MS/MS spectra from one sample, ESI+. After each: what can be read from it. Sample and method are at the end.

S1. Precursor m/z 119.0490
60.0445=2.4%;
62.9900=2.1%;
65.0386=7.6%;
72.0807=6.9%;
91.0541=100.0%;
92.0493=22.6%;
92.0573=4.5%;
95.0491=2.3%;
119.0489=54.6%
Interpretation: Ion formula C8H7O+; adduct and structure open. Estimated probability 0.99. Eluted at 76 s.
Fragment ions: 65.0386 C5H5+ loss of C3H2O; 91.0541 C7H7+ loss of CO; 119.0489 C8H7O+ precursor
Ranked candidates for C8H8O2 [M+H-H2O]+: 0.30 Phenylacetic acid, O=C(O)Cc1ccccc1; 0.70 not listed

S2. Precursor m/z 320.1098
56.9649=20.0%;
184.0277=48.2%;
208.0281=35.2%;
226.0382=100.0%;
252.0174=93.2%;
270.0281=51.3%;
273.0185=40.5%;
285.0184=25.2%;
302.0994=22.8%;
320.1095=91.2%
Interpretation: Ion formula C14H19NNaO6+; adduct and structure open. A better scan would help confirm this. Some main peaks are unassigned, so the spectrum may be mixed. Eluted at 76 s.

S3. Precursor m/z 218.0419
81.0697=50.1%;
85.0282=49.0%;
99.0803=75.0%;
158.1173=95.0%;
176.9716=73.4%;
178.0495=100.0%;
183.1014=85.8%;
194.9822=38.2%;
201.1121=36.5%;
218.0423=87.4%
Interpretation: C9H9NNaO4+; most likely C9H9NO4 as [M+Na]+. No structure assigned. Some main peaks are unassigned, so the spectrum may be mixed. Eluted at 76 s.

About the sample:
Acquired on: Q Exactive
Method: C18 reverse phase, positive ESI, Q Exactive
Run type: pooled QC
Dataset: Chemical and Genetic Fungal Diversity
